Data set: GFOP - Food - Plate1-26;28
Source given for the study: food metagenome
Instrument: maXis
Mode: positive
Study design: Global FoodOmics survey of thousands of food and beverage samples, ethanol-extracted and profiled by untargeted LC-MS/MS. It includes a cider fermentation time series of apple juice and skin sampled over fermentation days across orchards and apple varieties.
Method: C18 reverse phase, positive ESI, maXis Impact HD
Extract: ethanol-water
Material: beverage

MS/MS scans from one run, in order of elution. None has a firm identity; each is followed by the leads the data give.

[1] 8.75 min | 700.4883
86.100 (8); 109.099 (6); 133.100 (5); 146.981 (46); 155.016 (6); 184.074 (100) = C5H15NO4P+; 263.242 (6); 337.274 (43) = C21H37O3+; 338.276 (10); 362.249 (5) = C25H32NO+; 363.288 (8); 495.448 (19); 516.466 (6); 517.419 (15); 518.424 (10); 557.485 (5); 561.490 (35) = C36H65O4+; 562.493 (10); 599.503 (5); 601.519 (6); 603.533 (10); 604.539 (7); 640.468 (8) = C36H67NO6P+ (loss of C2H4O2); 641.418 (21) = C35H62O8P+ (loss of C3H9N); 641.476 (7); 642.418 (8); 659.294 (8); 700.488 (19) = C38H71NO8P+ (precursor)
Call: Tentatively the lipid PC 30:3 (C38H70NO8P, [M+H]+). Confidence 0.59.

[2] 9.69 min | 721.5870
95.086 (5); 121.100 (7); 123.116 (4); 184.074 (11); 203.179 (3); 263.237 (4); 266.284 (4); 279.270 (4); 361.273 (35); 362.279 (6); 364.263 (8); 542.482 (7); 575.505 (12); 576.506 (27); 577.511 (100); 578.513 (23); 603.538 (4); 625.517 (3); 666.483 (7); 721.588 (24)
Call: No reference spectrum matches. Tentative formulas, best first: C39H82N2O7P+ 0.22.

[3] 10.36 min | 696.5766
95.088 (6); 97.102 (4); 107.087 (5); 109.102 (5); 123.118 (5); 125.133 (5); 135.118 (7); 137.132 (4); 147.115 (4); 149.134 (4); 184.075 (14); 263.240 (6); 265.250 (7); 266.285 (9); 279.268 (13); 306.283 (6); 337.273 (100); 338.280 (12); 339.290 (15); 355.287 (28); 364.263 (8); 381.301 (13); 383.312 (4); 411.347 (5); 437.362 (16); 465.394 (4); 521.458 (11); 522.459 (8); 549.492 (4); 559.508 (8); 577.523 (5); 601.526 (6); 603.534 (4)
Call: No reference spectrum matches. No formula scored well. Fragments with one fitting formula: 135.118 C10H15+, 125.133 C9H17+, 109.102 C8H13+.

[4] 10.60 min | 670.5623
83.085 (3); 95.090 (4); 109.103 (5); 183.175 (4); 211.202 (11); 212.206 (4); 239.235 (9); 283.261 (4); 311.294 (3); 327.254 (26) = C19H35O4+; 328.257 (7); 355.285 (100) = C21H39O4+; 356.287 (32); 357.292 (4); 383.317 (66) = C23H43O4+; 384.316 (18); 386.344 (7); 387.347 (3); 411.345 (12); 523.472 (58) = C33H63O4+; 524.479 (21); 525.480 (6)
Call: Likely formula C39H72O7 ([M+NH4]+, ion C39H76NO7+). Likely class: Glycerolipids. Confidence 0.92.

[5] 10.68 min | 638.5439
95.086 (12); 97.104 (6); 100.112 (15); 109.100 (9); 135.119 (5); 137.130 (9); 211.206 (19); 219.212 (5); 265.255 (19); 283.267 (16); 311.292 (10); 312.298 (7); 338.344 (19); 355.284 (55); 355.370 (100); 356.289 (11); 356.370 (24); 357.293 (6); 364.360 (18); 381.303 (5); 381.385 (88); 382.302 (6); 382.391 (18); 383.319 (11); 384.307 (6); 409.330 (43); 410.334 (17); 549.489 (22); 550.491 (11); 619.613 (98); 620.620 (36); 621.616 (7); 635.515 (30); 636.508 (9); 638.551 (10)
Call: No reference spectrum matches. No formula scored well. Fragments with one fitting formula: 100.112 C6H14N+, 95.086 C7H11+.

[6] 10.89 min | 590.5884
224.241 (8); 236.237 (100) = C16H30N+; 237.241 (20); 250.256 (8); 254.249 (17); 255.251 (5); 264.272 (5); 268.263 (4); 310.312 (4) = C20H40NO+; 327.340 (5); 590.586 (6) = C39H76NO2+ (precursor)
Call: Tentatively the lipid Cer 39:1;O2 (C39H77NO3, [M+H-H2O]+). Confidence 0.54.

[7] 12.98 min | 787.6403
184.073 (4) = C9H12O4+•; 321.243 (15) = C20H33O3+; 322.246 (3); 467.412 (3); 531.401 (6) = C31H56NaO5+; 532.413 (3); 559.438 (3); 701.574 (7); 785.630 (6); 787.642 (100) = C47H88NaO7+ (precursor)
Call: Tentative composition C47H88NaO7+.

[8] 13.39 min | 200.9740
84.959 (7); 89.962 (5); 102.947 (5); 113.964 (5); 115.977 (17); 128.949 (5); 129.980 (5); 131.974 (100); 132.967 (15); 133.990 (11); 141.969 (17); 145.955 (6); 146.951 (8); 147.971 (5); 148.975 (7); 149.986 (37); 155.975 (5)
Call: Likely inorganic or metal-containing ion. Confidence 0.80.
